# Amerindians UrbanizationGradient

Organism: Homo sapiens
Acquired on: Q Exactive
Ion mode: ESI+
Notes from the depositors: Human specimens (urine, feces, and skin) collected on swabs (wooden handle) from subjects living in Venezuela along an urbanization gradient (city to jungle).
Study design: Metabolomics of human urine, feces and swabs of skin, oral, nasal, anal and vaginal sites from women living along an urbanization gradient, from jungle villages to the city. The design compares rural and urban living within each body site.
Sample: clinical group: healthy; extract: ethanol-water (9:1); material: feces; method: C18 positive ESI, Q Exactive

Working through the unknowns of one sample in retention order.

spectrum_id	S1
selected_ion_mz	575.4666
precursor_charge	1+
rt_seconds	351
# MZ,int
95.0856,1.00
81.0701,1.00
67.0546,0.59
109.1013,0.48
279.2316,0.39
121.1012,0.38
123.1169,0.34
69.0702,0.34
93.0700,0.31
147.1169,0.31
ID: Ion formula probably C36H63O5+.
Peak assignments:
  279.2316 C18H31O2+
  147.1169 C11H15+
  123.1169 C9H15+
  109.1013 C8H13+
  95.0856 C7H11+
  93.0700 C7H9+
  81.0701 C6H9+
  69.0702 C5H9+
  67.0546 C5H7+

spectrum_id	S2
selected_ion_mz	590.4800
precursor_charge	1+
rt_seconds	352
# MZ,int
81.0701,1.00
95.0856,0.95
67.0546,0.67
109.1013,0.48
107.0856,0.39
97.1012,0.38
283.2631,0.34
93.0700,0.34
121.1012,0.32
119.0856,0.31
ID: Ion formula probably C36H64NO5+. Confidence 0.54.
Peak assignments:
  283.2631 C18H35O2+
  119.0856 C9H11+
  109.1013 C8H13+
  107.0856 C8H11+
  97.1012 C7H13+
  95.0856 C7H11+
  93.0700 C7H9+
  81.0701 C6H9+
  67.0546 C5H7+

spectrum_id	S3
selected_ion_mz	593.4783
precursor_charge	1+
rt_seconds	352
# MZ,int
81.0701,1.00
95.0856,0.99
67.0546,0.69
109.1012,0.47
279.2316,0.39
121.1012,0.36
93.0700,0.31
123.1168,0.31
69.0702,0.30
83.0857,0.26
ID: Ion formula probably C36H65O6+. Confidence 0.76.
Peak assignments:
  279.2316 C18H31O2+
  123.1168 C9H15+
  109.1012 C8H13+
  95.0856 C7H11+
  93.0700 C7H9+
  83.0857 C6H11+
  81.0701 C6H9+
  69.0702 C5H9+
  67.0546 C5H7+

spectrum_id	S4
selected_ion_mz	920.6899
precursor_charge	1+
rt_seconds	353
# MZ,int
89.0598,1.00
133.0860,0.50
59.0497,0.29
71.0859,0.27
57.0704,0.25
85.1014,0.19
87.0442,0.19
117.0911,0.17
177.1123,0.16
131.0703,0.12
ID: [M+NH4]+ of C46H94O16; a weak lead is CCCCCCCCCCCCCCCCOCCOCCOCCOCCOCCOCCOCCOCCOCCOCCOCCOCCOCCOCCOCCO or something close to it. Class: Organooxygen compounds. A better scan would help confirm this. Confidence 0.51.
Peak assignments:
  177.1123 C8H17O4+
  131.0703 C6H11O3+
  117.0911 C6H13O2+
  89.0598 C4H9O2+
  87.0442 C4H7O2+
  85.1014 C6H13+
  71.0859 C5H11+
  59.0497 C3H7O+
  57.0704 C4H9+
Structure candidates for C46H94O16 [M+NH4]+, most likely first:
  CCCCCCCCCCCCCCCCOCCOCCOCCOCCOCCOCCOCCOCCOCCOCCOCCOCCOCCOCCOCCO (0.30)
  not listed (0.70)

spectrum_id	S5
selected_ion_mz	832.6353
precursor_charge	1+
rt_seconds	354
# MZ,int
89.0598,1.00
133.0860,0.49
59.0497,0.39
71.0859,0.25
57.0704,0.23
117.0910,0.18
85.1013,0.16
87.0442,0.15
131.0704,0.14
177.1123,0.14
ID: [M+NH4]+ of C42H86O14; a weak lead is CCCCCCCCCCCCCCCCOCCOCCOCCOCCOCCOCCOCCOCCOCCOCCOCCOCCOCCO or something close to it. Confidence 0.54.
Peak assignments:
  177.1123 C8H17O4+
  131.0704 C6H11O3+
  117.0910 C6H13O2+
  89.0598 C4H9O2+
  87.0442 C4H7O2+
  85.1013 C6H13+
  71.0859 C5H11+
  59.0497 C3H7O+
  57.0704 C4H9+
Structure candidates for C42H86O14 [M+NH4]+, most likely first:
  CCCCCCCCCCCCCCCCOCCOCCOCCOCCOCCOCCOCCOCCOCCOCCOCCOCCOCCO (0.54)
  not listed (0.46)

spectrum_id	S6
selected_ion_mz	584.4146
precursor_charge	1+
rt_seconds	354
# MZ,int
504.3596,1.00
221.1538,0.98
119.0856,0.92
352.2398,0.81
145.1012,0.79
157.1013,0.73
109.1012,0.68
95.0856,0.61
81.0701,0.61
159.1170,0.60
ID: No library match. No confident formula. Low-mass fragments fit 159.1170 C12H15+, 157.1013 C12H13+, 145.1012 C11H13+, 119.0856 C9H11+, 109.1012 C8H13+, 95.0856 C7H11+, 81.0701 C6H9+.

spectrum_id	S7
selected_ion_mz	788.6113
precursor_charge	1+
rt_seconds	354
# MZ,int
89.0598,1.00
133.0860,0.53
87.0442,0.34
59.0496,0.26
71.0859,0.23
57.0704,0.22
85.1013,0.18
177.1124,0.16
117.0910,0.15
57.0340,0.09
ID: [M+NH4]+ of C40H82O13; a weak lead is CCCCCCCCCCCCCCCCOCCOCCOCCOCCOCCOCCOCCOCCOCCOCCOCCOCCO or something close to it. Confidence 0.51.
Peak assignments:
  177.1124 C8H17O4+
  117.0910 C6H13O2+
  89.0598 C4H9O2+
  87.0442 C4H7O2+
  85.1013 C6H13+
  71.0859 C5H11+
  59.0496 C3H7O+
  57.0704 C4H9+
  57.0340 C3H5O+
Structure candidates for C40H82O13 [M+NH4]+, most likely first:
  CCCCCCCCCCCCCCCCOCCOCCOCCOCCOCCOCCOCCOCCOCCOCCOCCOCCO (0.38)
  CCCCCCCCC(CCCCCC)COCCOCCOCCOCCOCCOCCOCCOCCOCCOCCOCCOCCO (0.05)
  CCCCCCCCCCCCC(CC)COCCOCCOCCOCCOCCOCCOCCOCCOCCOCCOCCOCCO (0.04)
  not listed (0.53)

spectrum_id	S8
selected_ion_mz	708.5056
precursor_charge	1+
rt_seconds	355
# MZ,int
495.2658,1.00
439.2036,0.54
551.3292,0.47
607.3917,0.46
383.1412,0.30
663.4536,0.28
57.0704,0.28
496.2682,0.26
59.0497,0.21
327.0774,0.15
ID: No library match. Ranked ion formulas (unconfirmed): C37H76NO7P2+ 0.09. Low-mass fragments fit 59.0497 C3H7O+, 57.0704 C4H9+.

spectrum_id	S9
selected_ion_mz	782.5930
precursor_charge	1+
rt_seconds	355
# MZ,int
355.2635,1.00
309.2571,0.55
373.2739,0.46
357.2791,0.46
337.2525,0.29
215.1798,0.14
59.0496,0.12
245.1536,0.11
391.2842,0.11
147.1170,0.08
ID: C48H80NO7+; most likely C48H76O7 as [M+NH4]+. No structure assigned. Confidence 0.74.
Peak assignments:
  391.2842 C24H39O4+
  373.2739 C24H37O3+
  357.2791 C24H37O2+
  355.2635 C24H35O2+
  337.2525 C24H33O+
  309.2571 C23H33+
  245.1536 C16H21O2+
  215.1798 C16H23+
  147.1170 C11H15+
  59.0496 C3H7O+
Structure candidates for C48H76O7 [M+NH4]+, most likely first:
  CC(CCC(=O)OC1CCC2(C)C(CCC3C2CC(O)C2(C)C(C(C)CCC(=O)O)CCC32)C1)C1CCC2C3CCC4CC(O)CCC4(C)C3CC(=O)C12C (0.35)
  CC(CCC(=O)OC1CCC2(C)C(C1)CC(O)C1C2CCC2(C)C(C(C)CCC(=O)O)CCC12)C1CCC2C3C(=O)CC4CC(O)CCC4(C)C3CCC12C (0.06)
  not listed (0.59)

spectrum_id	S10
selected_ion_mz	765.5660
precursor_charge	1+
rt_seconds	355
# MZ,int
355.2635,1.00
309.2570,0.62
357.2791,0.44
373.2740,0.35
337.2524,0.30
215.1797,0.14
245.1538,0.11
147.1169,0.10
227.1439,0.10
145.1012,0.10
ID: Ion formula probably C48H77O7+. Confidence 0.66.
Peak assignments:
  373.2740 C24H37O3+
  357.2791 C24H37O2+
  355.2635 C24H35O2+
  337.2524 C24H33O+
  309.2570 C23H33+
  245.1538 C16H21O2+
  227.1439 C16H19O+
  215.1797 C16H23+
  147.1169 C11H15+
  145.1012 C11H13+
Structure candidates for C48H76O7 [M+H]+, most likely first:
  CC(CCC(=O)OC1CCC2(C)C(CCC3C2CC(O)C2(C)C(C(C)CCC(=O)O)CCC32)C1)C1CCC2C3CCC4CC(O)CCC4(C)C3CC(=O)C12C (0.29)
  CC(CCC(=O)O)C1CCC2C3C(O)CC4CC(OC(=O)CCC(C)C5CCC6C7CCC8CC(O)CCC8(C)C7CC(=O)C56C)CCC4(C)C3CCC12C (in silico) (0.04)
  not listed (0.67)

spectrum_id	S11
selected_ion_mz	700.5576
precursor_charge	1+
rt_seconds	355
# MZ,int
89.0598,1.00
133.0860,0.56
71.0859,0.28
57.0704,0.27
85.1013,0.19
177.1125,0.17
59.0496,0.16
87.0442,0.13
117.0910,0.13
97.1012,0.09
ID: [M+NH4]+ of C36H74O11; a weak lead is CCCCCCCCCCCCCCCCOCCOCCOCCOCCOCCOCCOCCOCCOCCOCCO or something close to it. Class: Organooxygen compounds. Confidence 0.52.
Peak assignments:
  177.1125 C8H17O4+
  117.0910 C6H13O2+
  97.1012 C7H13+
  89.0598 C4H9O2+
  87.0442 C4H7O2+
  85.1013 C6H13+
  71.0859 C5H11+
  59.0496 C3H7O+
  57.0704 C4H9+
Structure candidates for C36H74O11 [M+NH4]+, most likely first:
  CCCCCCCCCCCCCCCCOCCOCCOCCOCCOCCOCCOCCOCCOCCOCCO (0.40)
  not listed (0.60)

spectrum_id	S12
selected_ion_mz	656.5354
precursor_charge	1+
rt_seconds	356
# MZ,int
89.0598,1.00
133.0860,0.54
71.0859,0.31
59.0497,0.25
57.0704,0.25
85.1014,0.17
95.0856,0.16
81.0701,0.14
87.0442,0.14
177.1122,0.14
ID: [M+NH4]+ of C34H70O10; a weak lead is CCCCCCCCCCCCCCCCOCCOCCOCCOCCOCCOCCOCCOCCOCCO or something close to it. Class: Organooxygen compounds. Confidence 0.67.
Peak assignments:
  95.0856 C7H11+
  87.0442 C4H7O2+
  85.1014 C6H13+
  81.0701 C6H9+
  71.0859 C5H11+
  59.0497 C3H7O+
  57.0704 C4H9+
Structure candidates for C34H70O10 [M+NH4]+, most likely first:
  CCCCCCCCCCCCCCCCOCCOCCOCCOCCOCCOCCOCCOCCOCCO (0.67)
  not listed (0.33)

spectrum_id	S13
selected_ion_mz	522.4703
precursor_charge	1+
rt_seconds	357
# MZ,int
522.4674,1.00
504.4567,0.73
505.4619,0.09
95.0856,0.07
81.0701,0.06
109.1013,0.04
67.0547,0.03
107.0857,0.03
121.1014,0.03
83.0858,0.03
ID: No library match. Ranked ion formulas (unconfirmed): C36H60NO+ 0.78. The first would be C36H59NO as [M+H]+. Assuming C36H60NO+: fragments: 504.4567 C36H58N+, 109.1013 C8H13+, 107.0857 C8H11+, 95.0856 C7H11+, 81.0701 C6H9+, 67.0547 C5H7+.

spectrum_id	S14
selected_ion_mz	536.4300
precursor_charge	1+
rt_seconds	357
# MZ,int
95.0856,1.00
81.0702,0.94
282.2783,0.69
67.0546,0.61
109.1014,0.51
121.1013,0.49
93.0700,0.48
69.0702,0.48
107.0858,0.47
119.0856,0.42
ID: Ion formula probably C32H58NO5+. A better scan would help confirm this. Confidence 0.87.
Peak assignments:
  282.2783 C18H36NO+
  119.0856 C9H11+
  109.1014 C8H13+
  107.0858 C8H11+
  95.0856 C7H11+
  93.0700 C7H9+
  81.0702 C6H9+
  69.0702 C5H9+
  67.0546 C5H7+

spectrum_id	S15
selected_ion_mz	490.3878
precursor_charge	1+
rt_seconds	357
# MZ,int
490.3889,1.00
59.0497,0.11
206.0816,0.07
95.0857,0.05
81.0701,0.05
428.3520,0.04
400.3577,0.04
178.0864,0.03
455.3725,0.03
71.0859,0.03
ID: Ion formula probably C30H52NO4+. Confidence 0.53.
Peak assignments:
  490.3889 C30H52NO4+ precursor
  428.3520 C28H46NO2+ loss of C2H6O2
  400.3577 C27H46NO+ loss of C3H6O3
  206.0816 C11H12NO3+
  178.0864 C10H12NO2+
  95.0857 C7H11+
  81.0701 C6H9+
  71.0859 C5H11+
  59.0497 C3H7O+

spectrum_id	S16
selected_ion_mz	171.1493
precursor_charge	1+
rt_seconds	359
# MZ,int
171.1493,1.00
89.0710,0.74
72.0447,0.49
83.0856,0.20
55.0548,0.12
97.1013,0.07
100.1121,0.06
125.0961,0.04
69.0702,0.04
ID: C9H19N2O+; most likely C9H18N2O as [M+H]+. No structure assigned. Confidence 0.89.
Peak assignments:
  171.1493 C9H19N2O+ precursor
  125.0961 C8H13O+ loss of CH6N2
  100.1121 C6H14N+ loss of C3H5NO
  97.1013 C7H13+ loss of C2H6N2O
  89.0710 C3H9N2O+ loss of C6H10
  83.0856 C6H11+ loss of C3H8N2O
  72.0447 C3H6NO+ loss of C6H13N
  69.0702 C5H9+
  55.0548 C4H7+
Structure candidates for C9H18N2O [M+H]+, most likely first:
  3-Cyclohexyl-1,1-dimethylurea, CN(C)C(=O)NC1CCCCC1 (0.28)
  not listed (0.72)

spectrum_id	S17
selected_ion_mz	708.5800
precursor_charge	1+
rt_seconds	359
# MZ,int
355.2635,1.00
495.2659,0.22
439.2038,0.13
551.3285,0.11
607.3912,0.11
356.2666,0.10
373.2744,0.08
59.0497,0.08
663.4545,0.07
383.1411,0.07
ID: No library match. No confident formula. Low-mass fragments fit 59.0497 C3H7O+.

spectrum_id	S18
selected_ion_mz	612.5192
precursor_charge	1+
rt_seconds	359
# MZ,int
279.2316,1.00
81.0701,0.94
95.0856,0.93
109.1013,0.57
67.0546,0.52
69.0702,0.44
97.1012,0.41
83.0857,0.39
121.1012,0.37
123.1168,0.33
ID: Probably FA 36:3;O4, C36H66O6, as [M+NH4]+. Confidence 0.81.
Peak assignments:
  279.2316 C18H31O2+
  123.1168 C9H15+
  109.1013 C8H13+
  97.1012 C7H13+
  95.0856 C7H11+
  83.0857 C6H11+
  81.0701 C6H9+
  69.0702 C5H9+
  67.0546 C5H7+

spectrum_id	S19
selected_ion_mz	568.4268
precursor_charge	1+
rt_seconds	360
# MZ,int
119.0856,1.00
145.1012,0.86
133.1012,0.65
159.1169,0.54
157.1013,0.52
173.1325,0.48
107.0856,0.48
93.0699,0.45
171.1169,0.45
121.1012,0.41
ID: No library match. Ranked ion formulas (unconfirmed): C36H59NO2P+ 0.08. Low-mass fragments fit 173.1325 C13H17+, 171.1169 C13H15+, 159.1169 C12H15+, 157.1013 C12H13+, 145.1012 C11H13+, 119.0856 C9H11+, 107.0856 C8H11+, 93.0699 C7H9+.

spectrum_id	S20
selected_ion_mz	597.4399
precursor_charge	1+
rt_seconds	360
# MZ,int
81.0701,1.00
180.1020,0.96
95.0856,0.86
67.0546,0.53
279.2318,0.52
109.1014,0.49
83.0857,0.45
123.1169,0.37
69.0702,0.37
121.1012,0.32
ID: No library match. No confident formula. Low-mass fragments fit 123.1169 C9H15+, 109.1014 C8H13+, 95.0856 C7H11+, 83.0857 C6H11+, 81.0701 C6H9+, 69.0702 C5H9+, 67.0546 C5H7+.

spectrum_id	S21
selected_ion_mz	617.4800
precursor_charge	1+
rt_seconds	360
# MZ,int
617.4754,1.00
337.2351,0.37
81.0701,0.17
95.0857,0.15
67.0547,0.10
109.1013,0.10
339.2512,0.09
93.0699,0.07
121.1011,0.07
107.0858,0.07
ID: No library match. Ranked ion formulas (unconfirmed): C38H65O6+ 0.74. The first would be C38H64O6 as [M+H]+. Assuming C38H65O6+: assigned ions: 339.2512 C20H35O4+, 337.2351 C20H33O4+, 109.1013 C8H13+, 107.0858 C8H11+, 95.0857 C7H11+, 93.0699 C7H9+, 81.0701 C6H9+, 67.0547 C5H7+.

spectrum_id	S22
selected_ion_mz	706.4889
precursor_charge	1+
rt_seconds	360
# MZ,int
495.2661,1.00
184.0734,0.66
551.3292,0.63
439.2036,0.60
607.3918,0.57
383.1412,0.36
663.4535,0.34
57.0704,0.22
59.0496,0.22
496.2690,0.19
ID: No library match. No confident formula. Low-mass fragments fit 59.0496 C3H7O+, 57.0704 C4H9+.

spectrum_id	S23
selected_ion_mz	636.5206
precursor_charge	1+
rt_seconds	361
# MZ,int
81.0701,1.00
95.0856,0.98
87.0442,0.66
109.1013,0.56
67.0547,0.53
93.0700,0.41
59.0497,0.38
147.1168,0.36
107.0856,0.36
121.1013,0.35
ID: Ion formula probably C38H70NO6+.
Peak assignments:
  147.1168 C11H15+
  109.1013 C8H13+
  107.0856 C8H11+
  95.0856 C7H11+
  93.0700 C7H9+
  87.0442 C4H7O2+
  81.0701 C6H9+
  67.0547 C5H7+
  59.0497 C3H7O+

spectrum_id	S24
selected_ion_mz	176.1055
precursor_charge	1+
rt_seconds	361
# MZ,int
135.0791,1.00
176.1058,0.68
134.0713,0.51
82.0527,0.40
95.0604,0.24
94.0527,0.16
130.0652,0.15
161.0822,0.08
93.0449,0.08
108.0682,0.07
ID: Ion formula probably C11H14NO+. This spectrum alone may not be enough to confirm it.

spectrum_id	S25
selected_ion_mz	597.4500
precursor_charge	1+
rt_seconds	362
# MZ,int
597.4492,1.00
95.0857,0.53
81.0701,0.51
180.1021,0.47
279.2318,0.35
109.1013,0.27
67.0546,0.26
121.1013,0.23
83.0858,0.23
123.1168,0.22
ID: Ion formula probably C38H61O5+. Another ion of the same compound would help confirm this. Confidence 0.74.
Peak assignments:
  597.4492 C38H61O5+ precursor
  279.2318 C18H31O2+
  123.1168 C9H15+
  109.1013 C8H13+
  95.0857 C7H11+
  83.0858 C6H11+
  81.0701 C6H9+
  67.0546 C5H7+

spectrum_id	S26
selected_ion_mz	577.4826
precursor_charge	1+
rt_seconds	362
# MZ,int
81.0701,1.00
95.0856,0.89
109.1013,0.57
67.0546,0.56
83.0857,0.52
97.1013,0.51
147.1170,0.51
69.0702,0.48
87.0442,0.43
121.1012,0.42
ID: Ion formula probably C36H65O5+. A better scan would help confirm this. Confidence 0.76.
Peak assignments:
  147.1170 C11H15+
  109.1013 C8H13+
  97.1013 C7H13+
  95.0856 C7H11+
  87.0442 C4H7O2+
  83.0857 C6H11+
  81.0701 C6H9+
  69.0702 C5H9+
  67.0546 C5H7+

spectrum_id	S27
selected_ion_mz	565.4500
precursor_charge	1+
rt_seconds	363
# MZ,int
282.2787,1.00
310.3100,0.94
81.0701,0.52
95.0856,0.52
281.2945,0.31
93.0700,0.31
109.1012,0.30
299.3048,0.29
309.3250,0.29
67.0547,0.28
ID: Ion formula probably C34H61O6+. A better scan would help confirm this. Confidence 0.69.
Peak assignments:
  109.1012 C8H13+
  95.0856 C7H11+
  93.0700 C7H9+
  81.0701 C6H9+
  67.0547 C5H7+

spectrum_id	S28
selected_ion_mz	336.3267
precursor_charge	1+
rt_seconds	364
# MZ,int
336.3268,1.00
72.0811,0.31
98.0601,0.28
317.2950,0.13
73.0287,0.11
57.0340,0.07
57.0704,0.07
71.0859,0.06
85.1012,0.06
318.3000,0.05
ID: C22H42NO+; most likely C22H41NO as [M+H]+. No structure assigned. Class: Pyrrolidines. Confidence 0.93.
Peak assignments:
  336.3268 C22H42NO+ precursor
  98.0601 C5H8NO+
  85.1012 C6H13+
  72.0811 C4H10N+
  71.0859 C5H11+
  57.0704 C4H9+
  57.0340 C3H5O+

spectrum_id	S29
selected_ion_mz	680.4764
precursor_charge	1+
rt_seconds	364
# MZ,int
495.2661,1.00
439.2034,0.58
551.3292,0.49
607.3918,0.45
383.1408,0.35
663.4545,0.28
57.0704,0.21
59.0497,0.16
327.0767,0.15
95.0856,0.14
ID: [M+NH4]+ of C42H63O4P, probably Tris(2,4-di-tert-butylphenyl)phosphate, CC(C)(C)c1ccc(OP(=O)(Oc2ccc(C(C)(C)C)cc2C(C)(C)C)Oc2ccc(C(C)(C)C)cc2C(C)(C)C)c(C(C)(C)C)c1. Class: Organic phosphoric acids and derivatives. Confidence 0.83.
Peak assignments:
  663.4545 C42H64O4P+ loss of NH3
  607.3918 C38H56O4P+ loss of C4H11N
  551.3292 C34H48O4P+
  495.2661 C30H40O4P+
  439.2034 C26H32O4P+
  383.1408 C22H24O4P+
  327.0767 C18H16O4P+
  95.0856 C7H11+
  59.0497 C3H7O+
  57.0704 C4H9+ from *C(C)(C)C
Structure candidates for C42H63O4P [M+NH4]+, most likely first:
  Tris(2,4-di-tert-butylphenyl)phosphate, CC(C)(C)c1ccc(OP(=O)(Oc2ccc(C(C)(C)C)cc2C(C)(C)C)Oc2ccc(C(C)(C)C)cc2C(C)(C)C)c(C(C)(C)C)c1 (0.83)
  not listed (0.17)

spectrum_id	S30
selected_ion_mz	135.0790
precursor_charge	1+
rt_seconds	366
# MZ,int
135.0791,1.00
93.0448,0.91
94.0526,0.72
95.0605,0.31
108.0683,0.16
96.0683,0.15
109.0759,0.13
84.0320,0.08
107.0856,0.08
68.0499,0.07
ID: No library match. No confident formula. Losses from the precursor: HCN to 108.0683. Low-mass fragments fit 107.0856 C8H11+, 95.0605 C5H7N2+, 93.0448 C5H5N2+, 68.0499 C4H6N+.

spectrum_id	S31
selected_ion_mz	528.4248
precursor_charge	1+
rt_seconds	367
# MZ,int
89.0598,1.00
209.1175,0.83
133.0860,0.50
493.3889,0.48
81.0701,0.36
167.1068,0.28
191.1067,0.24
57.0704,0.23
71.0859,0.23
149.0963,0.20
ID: C30H58NO6+; most likely C30H54O6 as [M+NH4]+. No structure assigned. Confidence 0.80.
Peak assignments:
  493.3889 C30H53O5+ loss of H2O + NH3
  209.1175 C12H17O3+
  191.1067 C12H15O2+
  167.1068 C10H15O2+
  149.0963 C10H13O+
  81.0701 C6H9+
  71.0859 C5H11+
  57.0704 C4H9+

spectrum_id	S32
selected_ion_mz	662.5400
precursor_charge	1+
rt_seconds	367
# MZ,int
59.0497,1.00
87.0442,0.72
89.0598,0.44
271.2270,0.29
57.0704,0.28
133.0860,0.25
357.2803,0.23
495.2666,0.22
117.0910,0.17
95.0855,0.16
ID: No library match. No confident formula. Low-mass fragments fit 95.0855 C7H11+, 89.0598 C4H9O2+, 87.0442 C4H7O2+, 59.0497 C3H7O+, 57.0704 C4H9+. Often a marker: 89.0598 (polyethylene glycol unit); isomers are possible.

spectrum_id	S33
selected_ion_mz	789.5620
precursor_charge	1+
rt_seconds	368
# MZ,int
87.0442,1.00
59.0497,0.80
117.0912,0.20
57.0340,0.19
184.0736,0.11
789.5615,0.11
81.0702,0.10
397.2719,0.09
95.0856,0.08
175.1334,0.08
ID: C48H78NaO7+; most likely C48H78O7 as [M+Na]+. No structure assigned. Another ion of the same compound would help confirm this. Confidence 0.76.
Peak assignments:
  789.5615 C48H78NaO7+ precursor
  184.0736 C9H12O4+•
  175.1334 C9H19O3+
  117.0912 C6H13O2+
  95.0856 C7H11+
  87.0442 C4H7O2+
  81.0702 C6H9+
  59.0497 C3H7O+
  57.0340 C3H5O+

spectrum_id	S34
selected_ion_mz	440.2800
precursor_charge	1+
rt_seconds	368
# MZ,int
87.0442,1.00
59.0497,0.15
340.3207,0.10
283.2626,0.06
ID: Ion formula probably C22H43NNaO4S+. Another ion of the same compound would help confirm this. Confidence 0.51.
Peak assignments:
  340.3207 C21H42NO2+ loss of CHNaO2S
  283.2626 C18H35O2+
  87.0442 C4H7O2+
  59.0497 C3H7O+
